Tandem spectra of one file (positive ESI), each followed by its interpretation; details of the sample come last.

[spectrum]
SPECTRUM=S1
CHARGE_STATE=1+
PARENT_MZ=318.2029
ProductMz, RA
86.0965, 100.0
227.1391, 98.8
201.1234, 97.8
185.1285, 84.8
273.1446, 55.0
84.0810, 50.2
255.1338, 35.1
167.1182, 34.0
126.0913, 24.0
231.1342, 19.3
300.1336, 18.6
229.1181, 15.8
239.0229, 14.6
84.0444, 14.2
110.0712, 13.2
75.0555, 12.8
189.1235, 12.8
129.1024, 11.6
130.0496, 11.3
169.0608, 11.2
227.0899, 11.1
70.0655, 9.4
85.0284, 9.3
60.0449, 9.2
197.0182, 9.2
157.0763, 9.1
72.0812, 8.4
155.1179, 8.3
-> Mass differences fit C2H7N to 273.1446, C3H9NO2 to 227.1391. Ranked ion formulas (unconfirmed): C14H28N3O5+ (score 0.75, explains 93%). The first would be C14H27N3O5 as [M+H]+. If C14H28N3O5+: assigned ions: 273.1446 C12H21N2O5+, 255.1338 C12H19N2O4+, 231.1342 C10H19N2O4+, 229.1181 C10H17N2O4+, 227.1391 C11H19N2O3+, 201.1234 C9H17N2O3+, 189.1235 C8H17N2O3+, 185.1285 C9H17N2O2+, 169.0608 C7H9N2O3+, 167.1182 C9H15N2O+, 157.0763 C10H9N2+, 155.1179 C8H15N2O+, 130.0496 C5H8NO3+, 129.1024 C6H13N2O+, 126.0913 C7H12NO+, 110.0712 C5H8N3+, 86.0965 C5H12N+, 85.0284 C4H5O2+, 84.0810 C5H10N+, 84.0444 C4H6NO+, 75.0555 C2H7N2O+, 72.0812 C4H10N+, 70.0655 C4H8N+, 60.0449 C2H6NO+. Observed at 42 s.

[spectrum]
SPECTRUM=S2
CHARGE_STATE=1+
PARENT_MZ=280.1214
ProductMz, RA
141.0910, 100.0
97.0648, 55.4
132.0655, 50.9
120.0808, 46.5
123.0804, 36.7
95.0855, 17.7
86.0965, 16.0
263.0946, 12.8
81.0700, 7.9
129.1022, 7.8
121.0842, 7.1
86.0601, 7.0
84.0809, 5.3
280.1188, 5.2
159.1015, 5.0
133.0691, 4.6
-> Tentative composition C11H22NO5S+. (p = 0.87). Observed at 43 s.
Peak formulas, by exact mass: 280.1188: C11H22NO5S+ precursor; 263.0946: C11H19O5S+; 159.1015: C8H15O3+; 141.0910: C8H13O2+; 132.0655: C5H10NO3+; 123.0804: C8H11O+; 120.0808: C8H10N+; 97.0648: C6H9O+; 95.0855: C7H11+; 86.0965: C5H12N+; 86.0601: C4H8NO+; 84.0809: C5H10N+; 81.0700: C6H9+

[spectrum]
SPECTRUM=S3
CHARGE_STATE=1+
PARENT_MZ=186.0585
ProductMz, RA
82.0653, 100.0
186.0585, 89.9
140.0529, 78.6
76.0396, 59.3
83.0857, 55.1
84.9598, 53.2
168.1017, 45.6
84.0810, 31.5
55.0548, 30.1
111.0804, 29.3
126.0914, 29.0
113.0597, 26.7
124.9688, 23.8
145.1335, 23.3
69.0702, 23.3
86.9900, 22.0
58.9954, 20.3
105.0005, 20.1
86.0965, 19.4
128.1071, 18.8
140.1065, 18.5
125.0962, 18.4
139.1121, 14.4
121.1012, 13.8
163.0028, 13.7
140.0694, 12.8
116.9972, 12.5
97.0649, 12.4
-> Tentative composition C8H12NO2S+. (p = 0.70). Observed at 42 s.
Peak formulas, by exact mass: 186.0585: C8H12NO2S+ precursor; 140.0529: C7H10NS+; 126.0914: C7H12NO+; 113.0597: C6H9O2+; 111.0804: C7H11O+; 105.0005: C3H5O2S+; 97.0649: C6H9O+; 86.9900: C3H3OS+; 86.0965: C5H12N+; 84.0810: C5H10N+; 83.0857: C6H11+; 82.0653: C5H8N+; 76.0396: C2H6NO2+; 69.0702: C5H9+; 58.9954: C2H3S+; 55.0548: C4H7+

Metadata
Species: Mus musculus
Acquired on: Q Exactive
Preparation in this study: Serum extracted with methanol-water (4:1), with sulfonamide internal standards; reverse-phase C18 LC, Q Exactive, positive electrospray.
Material: serum
Strain: C57BL/6N
Treatment: sleep deprivation
Extract: methanol-water (4:1)
Method: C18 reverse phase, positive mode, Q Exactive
Data set: ONR Primary - plasma
Keywords: sleep, GNPS, plasma, metabolomics
